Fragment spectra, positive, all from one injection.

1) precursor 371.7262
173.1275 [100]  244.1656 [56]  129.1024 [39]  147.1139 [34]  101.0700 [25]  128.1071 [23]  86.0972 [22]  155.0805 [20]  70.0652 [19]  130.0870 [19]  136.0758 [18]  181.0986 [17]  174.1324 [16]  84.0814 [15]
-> Small ions: 130.0870 C6H12NO2+, 129.1024 C6H13N2O+, 128.1071 C7H14NO+, 86.0972 C5H12N+, 84.0814 C5H10N+, 70.0652 C4H8N+. Eluted at 192 s.

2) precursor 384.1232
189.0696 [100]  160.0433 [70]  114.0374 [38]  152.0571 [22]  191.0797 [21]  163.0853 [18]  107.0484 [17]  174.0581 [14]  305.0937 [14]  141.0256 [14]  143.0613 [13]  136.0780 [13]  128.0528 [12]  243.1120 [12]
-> [M+H]+ of C16H21N3O6S; a weak lead is amoxicilloic acid, CC1(C)SC(C(NC(=O)C(N)c2ccc(O)cc2)C(=O)O)NC1C(=O)O or something close to it. Estimated probability 0.58. Eluted at 89 s.
Peak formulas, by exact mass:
  305.0937 C12H19NO6S+•
  243.1120 C14H15N2O2+
  174.0581 C7H12NO2S+
  160.0433 C6H10NO2S+
  143.0613 C9H7N2+
  128.0528 C6H10NS+
  114.0374 C5H8NS+
  107.0484 C7H7O+
Structure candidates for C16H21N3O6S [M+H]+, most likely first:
  amoxicilloic acid, CC1(C)SC(C(NC(=O)C(N)c2ccc(O)cc2)C(=O)O)NC1C(=O)O: 0.58
  none of these: 0.42

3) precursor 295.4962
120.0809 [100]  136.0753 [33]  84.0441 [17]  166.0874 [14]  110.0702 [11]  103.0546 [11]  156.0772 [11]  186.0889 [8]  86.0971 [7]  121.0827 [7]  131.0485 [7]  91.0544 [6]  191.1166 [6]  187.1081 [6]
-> Small ions: 91.0544 C7H7+, 86.0971 C5H12N+, 84.0441 C4H6NO+. Eluted at 191 s.

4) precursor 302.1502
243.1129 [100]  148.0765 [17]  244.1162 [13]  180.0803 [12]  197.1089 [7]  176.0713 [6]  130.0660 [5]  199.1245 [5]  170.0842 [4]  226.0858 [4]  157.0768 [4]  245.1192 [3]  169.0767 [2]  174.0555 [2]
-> [M+H]+ of C16H19N3O3; probably trp-pro, NC(Cc1c[nH]c2ccccc12)C(=O)N1CCCC1C(=O)O or a near isomer. Likely class: Carboxylic acids and derivatives. A better scan would help confirm this. Estimated probability 0.75. Eluted at 176 s.
Peak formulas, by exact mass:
  243.1129 C14H15N2O2+ loss of C2H5NO
  180.0803 C13H10N+
  176.0713 C10H10NO2+
  148.0765 C9H10NO+
  130.0660 C9H8N+
Structure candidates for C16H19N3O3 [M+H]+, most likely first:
  trp-pro, NC(Cc1c[nH]c2ccccc12)C(=O)N1CCCC1C(=O)O: 0.75
  none of these: 0.25

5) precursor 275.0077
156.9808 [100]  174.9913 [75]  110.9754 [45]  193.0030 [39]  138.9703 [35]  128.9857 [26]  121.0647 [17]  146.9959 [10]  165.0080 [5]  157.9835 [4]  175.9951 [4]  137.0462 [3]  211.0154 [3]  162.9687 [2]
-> Likely metal adduct ion. Estimated probability 0.84. Eluted at 24 s.

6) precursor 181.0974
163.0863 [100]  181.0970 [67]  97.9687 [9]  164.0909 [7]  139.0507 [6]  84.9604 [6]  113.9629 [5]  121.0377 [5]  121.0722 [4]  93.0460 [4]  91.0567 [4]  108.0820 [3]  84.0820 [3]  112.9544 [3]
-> Best ion formula, uncertain: C9H13N2O2+. May be an in-source fragment. Estimated probability 0.53. Eluted at 40 s.
Peak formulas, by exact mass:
  181.0970 C9H13N2O2+ precursor
  163.0863 C9H11N2O+ loss of H2O
  139.0507 C6H7N2O2+ loss of C3H6

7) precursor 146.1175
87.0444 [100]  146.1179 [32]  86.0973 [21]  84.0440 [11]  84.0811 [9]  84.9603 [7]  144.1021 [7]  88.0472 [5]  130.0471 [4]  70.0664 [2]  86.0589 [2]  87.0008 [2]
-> Tentatively Acetylcholine, CC(=O)OCC[N+](C)(C)C (C7H16NO2, [M]+). Estimated probability 0.56. Eluted at 15 s.
Peak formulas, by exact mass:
  146.1179 C7H16NO2+ precursor
  87.0444 C4H7O2+ loss of C3H9N
  86.0973 C5H12N+ loss of C2H4O2
  84.0811 C5H10N+ loss of C2H6O2
  84.0440 C4H6NO+ loss of C3H10O
Structure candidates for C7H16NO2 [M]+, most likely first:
  Acetylcholine, CC(=O)OCC[N+](C)(C)C: 0.56
  Deoxycarnitine, C[N+](C)(C)CCCC(=O)O: 0.09
  none of these: 0.35

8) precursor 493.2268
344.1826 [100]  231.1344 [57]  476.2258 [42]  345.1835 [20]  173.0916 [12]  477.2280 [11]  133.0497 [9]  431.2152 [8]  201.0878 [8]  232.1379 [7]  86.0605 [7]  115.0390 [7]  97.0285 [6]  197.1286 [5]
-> Small ions: 173.0916 C7H13N2O3+, 115.0390 C5H7O3+, 97.0285 C5H5O2+, 86.0605 C4H8NO+. Eluted at 171 s.

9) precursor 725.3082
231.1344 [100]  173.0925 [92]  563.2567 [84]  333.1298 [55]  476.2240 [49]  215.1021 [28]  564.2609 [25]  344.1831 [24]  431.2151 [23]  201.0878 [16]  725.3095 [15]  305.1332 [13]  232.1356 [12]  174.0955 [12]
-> Best ion formula, uncertain: C29H49N4O17+. Estimated probability 0.71. Eluted at 168 s.
Peak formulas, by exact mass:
  725.3095 C29H49N4O17+ precursor
  563.2567 C23H39N4O12+
  476.2240 C20H34N3O10+
  431.2151 C18H31N4O8+
  333.1298 C13H21N2O8+
  231.1344 C10H19N2O4+
  215.1021 C9H15N2O4+
  201.0878 C8H13N2O4+
  173.0925 C7H13N2O3+

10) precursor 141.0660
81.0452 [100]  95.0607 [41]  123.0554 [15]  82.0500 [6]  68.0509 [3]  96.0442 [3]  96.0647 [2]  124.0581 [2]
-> [M+H]+ of C6H8N2O2, probably imidazole propionate, O=C(O)CCc1c[nH]cn1. Estimated probability 0.71. Eluted at 16 s.
Peak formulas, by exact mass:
  123.0554 C6H7N2O+ loss of H2O
  95.0607 C5H7N2+ loss of CH2O2
  81.0452 C4H5N2+ from *Cc1c[nH]cn1
Structure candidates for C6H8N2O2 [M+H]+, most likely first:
  imidazole propionate, O=C(O)CCc1c[nH]cn1: 0.71
  none of these: 0.29

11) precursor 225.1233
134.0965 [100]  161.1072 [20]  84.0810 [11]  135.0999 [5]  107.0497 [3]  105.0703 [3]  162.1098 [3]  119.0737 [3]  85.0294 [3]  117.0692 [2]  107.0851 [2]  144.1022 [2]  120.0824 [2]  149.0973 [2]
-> Best ion formula, uncertain: C11H17N2O3+. Estimated probability 0.63. Eluted at 188 s.
Peak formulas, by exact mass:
  161.1072 C10H13N2+ loss of CH2O2 + H2O
  134.0965 C9H12N+ loss of C2H5NO3
  84.0810 C5H10N+

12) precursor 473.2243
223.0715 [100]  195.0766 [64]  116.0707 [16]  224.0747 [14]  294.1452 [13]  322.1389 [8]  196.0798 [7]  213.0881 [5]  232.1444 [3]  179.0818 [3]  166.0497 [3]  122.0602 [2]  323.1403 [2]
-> Best ion formula, uncertain: C20H33N4O9+. Another ion of the same compound would help confirm this. Estimated probability 0.72. Eluted at 185 s.
Peak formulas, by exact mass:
  322.1389 C15H20N3O5+
  294.1452 C14H20N3O4+
  223.0715 C10H11N2O4+
  213.0881 C9H13N2O4+
  195.0766 C9H11N2O3+
  116.0707 C5H10NO2+

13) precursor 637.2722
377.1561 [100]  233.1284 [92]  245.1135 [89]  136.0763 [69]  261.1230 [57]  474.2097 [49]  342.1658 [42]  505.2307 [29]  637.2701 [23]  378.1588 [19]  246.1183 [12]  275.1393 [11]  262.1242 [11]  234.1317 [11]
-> Likely formula C29H40N4O12 ([M+H]+, ion C29H41N4O12+). Likely class: Carboxylic acids and derivatives. Estimated probability 0.75. Eluted at 171 s.
Peak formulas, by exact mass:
  637.2701 C29H41N4O12+ precursor
  505.2307 C24H33N4O8+
  474.2097 C20H32N3O10+
  377.1561 C15H25N2O9+
  342.1658 C15H24N3O6+
  275.1393 C15H19N2O3+
  261.1230 C14H17N2O3+
  245.1135 C10H17N2O5+
  233.1284 C13H17N2O2+
  136.0763 C8H10NO+

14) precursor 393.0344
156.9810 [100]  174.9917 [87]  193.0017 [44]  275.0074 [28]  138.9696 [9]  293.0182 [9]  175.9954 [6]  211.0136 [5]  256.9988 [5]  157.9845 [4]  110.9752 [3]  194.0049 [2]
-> Candidate ion formulas, none certain: C11H13N4O10S+, score 0.48. Eluted at 24 s.

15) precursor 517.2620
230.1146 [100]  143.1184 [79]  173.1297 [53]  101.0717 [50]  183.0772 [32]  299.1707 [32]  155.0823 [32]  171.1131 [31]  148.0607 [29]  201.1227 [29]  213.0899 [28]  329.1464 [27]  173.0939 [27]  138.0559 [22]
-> Best ion formula, uncertain: C21H37N6O9+. Estimated probability 0.51. Eluted at 183 s.
Peak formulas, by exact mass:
  329.1464 C13H21N4O6+
  230.1146 C9H16N3O4+
  213.0899 C12H11N3O+•
  201.1227 C9H17N2O3+
  183.0772 C8H11N2O3+
  171.1131 C8H15N2O2+
  155.0823 C7H11N2O2+
  148.0607 C5H10NO4+
  143.1184 C7H15N2O+
  138.0559 C7H8NO2+
  101.0717 C4H9N2O+
Structure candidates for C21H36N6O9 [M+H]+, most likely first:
  CC(C)CC(N)C(=O)NCC(=O)NC(C)C(=O)NC(CCC(=O)O)C(=O)NC(CCC(N)=O)C(=O)O: 0.12
  none of these: 0.88

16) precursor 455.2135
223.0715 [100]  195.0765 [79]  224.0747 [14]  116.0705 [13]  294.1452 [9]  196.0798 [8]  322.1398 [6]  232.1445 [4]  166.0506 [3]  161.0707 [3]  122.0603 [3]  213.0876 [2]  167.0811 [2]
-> Candidate ion formulas, none certain: C20H31N4O8+, score 0.12. Small ions: 116.0705 C5H10NO2+. Eluted at 188 s.

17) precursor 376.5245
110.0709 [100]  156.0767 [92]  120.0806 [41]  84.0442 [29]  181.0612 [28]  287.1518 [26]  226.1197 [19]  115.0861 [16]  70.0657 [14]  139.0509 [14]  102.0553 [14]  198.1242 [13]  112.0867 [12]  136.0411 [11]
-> Small ions: 156.0767 C6H10N3O2+, 120.0806 C8H10N+, 115.0861 C5H11N2O+, 112.0867 C5H10N3+, 110.0709 C5H8N3+, 102.0553 C4H8NO2+, 84.0442 C4H6NO+, 70.0657 C4H8N+. Eluted at 193 s.

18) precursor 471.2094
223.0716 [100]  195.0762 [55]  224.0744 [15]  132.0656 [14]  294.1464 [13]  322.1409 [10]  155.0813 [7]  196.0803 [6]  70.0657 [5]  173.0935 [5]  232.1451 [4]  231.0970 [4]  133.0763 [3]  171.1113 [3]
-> Small ions: 132.0656 C5H10NO3+, 70.0657 C4H8N+. Eluted at 181 s.

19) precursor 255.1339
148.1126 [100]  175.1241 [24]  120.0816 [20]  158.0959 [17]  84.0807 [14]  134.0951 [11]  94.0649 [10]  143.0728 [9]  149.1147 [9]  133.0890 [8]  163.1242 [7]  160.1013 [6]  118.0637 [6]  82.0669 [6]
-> Likely formula C12H18N2O4 ([M+H]+, ion C12H19N2O4+). Estimated probability 0.89. Eluted at 178 s.
Peak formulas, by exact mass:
  175.1241 C11H15N2+ loss of CH4O4
  158.0959 C11H12N+ loss of CH7NO4
  148.1126 C10H14N+
  120.0816 C8H10N+
  94.0649 C6H8N+
  84.0807 C5H10N+
Structure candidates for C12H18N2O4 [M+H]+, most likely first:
  pyrraline, NC(CCCCn1c(C=O)ccc1CO)C(=O)O: 0.30
  none of these: 0.70

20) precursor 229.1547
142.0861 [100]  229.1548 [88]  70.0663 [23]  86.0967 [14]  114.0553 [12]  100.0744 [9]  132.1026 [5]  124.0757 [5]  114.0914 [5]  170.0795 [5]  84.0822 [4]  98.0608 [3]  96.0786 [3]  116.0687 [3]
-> Tentatively Tmap, CC(C(=O)N1CCCC1C(=O)[O-])[N+](C)(C)C (C11H21N2O3, [M]+). Likely class: Carboxylic acids and derivatives. Estimated probability 0.67. Eluted at 27 s.
Peak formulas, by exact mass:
  229.1548 C11H21N2O3+ precursor
  142.0861 C7H12NO2+ loss of C4H9NO
  132.1026 C6H14NO2+ loss of C5H7NO
  124.0757 C7H10NO+
  114.0914 C6H12NO+
  114.0553 C5H8NO2+
  86.0967 C5H12N+
Structure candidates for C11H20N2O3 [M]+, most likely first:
  Tmap, CC(C(=O)N1CCCC1C(=O)[O-])[N+](C)(C)C: 0.67
  none of these: 0.33

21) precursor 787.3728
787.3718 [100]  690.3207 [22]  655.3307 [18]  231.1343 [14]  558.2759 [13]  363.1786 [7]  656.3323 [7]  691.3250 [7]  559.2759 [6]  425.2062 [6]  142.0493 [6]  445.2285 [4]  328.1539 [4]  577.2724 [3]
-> Neutral losses: C5H8O4 to 655.3307. Small ions: 142.0493 C6H8NO3+. Eluted at 182 s.

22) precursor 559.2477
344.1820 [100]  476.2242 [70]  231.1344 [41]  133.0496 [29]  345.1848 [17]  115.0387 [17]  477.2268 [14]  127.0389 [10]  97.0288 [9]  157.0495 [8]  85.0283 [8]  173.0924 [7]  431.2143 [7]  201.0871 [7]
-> Candidate ion formulas, none certain: C29H39N2O7S+, score 0.13. Small ions: 115.0387 C5H7O3+, 97.0288 C5H5O2+, 85.0283 C4H5O2+. Eluted at 175 s.

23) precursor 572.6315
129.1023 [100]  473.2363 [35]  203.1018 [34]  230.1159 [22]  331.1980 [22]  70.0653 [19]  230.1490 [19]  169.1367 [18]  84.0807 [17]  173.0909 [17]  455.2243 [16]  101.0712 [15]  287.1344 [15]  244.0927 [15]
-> Small ions: 101.0712 C4H9N2O+, 84.0807 C5H10N+, 70.0653 C4H8N+. Eluted at 193 s.

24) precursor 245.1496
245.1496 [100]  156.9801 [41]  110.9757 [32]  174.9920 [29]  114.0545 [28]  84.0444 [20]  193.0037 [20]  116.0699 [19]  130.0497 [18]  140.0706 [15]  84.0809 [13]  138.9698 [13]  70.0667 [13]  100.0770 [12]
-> Composition C11H21N2O4+; not identified further. A better scan would help confirm this. Eluted at 28 s.

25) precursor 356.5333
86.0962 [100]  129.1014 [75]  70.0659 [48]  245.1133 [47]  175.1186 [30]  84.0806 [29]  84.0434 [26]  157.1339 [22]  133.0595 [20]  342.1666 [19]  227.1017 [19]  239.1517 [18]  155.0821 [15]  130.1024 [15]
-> Small ions: 86.0962 C5H12N+, 84.0806 C5H10N+, 70.0659 C4H8N+. Eluted at 183 s.

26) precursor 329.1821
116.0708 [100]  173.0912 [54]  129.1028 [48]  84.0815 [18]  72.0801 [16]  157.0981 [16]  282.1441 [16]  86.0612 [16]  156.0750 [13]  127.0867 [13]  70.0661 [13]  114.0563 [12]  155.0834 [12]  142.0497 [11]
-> Likely formula C14H24N4O5 ([M+H]+, ion C14H25N4O5+). Estimated probability 0.82. Eluted at 179 s.
Peak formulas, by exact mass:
  282.1441 C13H20N3O4+ loss of CH5NO
  173.0912 C7H13N2O3+
  157.0981 C7H13N2O2+
  142.0497 C6H8NO3+
  129.1028 C6H13N2O+
  127.0867 C6H11N2O+
  116.0708 C5H10NO2+
  84.0815 C5H10N+
  72.0801 C4H10N+
  70.0661 C4H8N+
Structure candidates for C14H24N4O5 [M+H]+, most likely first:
  CC(C)C(NC(=O)CN)C(=O)NCC(=O)N1CCCC1C(=O)O (in silico): 0.17
  none of these: 0.83

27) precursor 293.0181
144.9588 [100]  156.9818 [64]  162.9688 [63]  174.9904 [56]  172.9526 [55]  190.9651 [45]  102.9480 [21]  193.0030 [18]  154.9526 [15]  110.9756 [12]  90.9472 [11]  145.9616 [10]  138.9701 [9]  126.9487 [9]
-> Likely inorganic or metal-containing ion. Estimated probability 0.80. Eluted at 26 s.

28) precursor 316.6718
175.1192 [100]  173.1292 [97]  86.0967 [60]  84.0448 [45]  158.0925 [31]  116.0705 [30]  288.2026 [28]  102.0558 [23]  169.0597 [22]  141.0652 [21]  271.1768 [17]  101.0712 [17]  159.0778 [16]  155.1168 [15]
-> Small ions: 116.0705 C5H10NO2+, 102.0558 C4H8NO2+, 101.0712 C4H9N2O+, 86.0967 C5H12N+, 84.0448 C4H6NO+. Eluted at 175 s.

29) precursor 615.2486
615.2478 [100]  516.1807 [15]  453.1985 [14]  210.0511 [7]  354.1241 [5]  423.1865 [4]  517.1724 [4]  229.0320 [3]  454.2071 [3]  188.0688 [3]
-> Likely formula C24H40N4O13 ([M+Na]+, ion C24H40N4NaO13+). Another ion of the same compound would help confirm this. Estimated probability 0.80. Eluted at 71 s.
Peak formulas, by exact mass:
  615.2478 C24H40N4NaO13+ precursor
  229.0320 C7H10NaO7+
  210.0511 C8H8N3O4+
  188.0688 C9H11NNaO2+

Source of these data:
Organism or sample type: Acinonyx jubatus
Instrument: maXis
Treatment: original diet (Special Beef)
Health: healthy
Method: C18 positive ESI maXis
Material: feces
Title: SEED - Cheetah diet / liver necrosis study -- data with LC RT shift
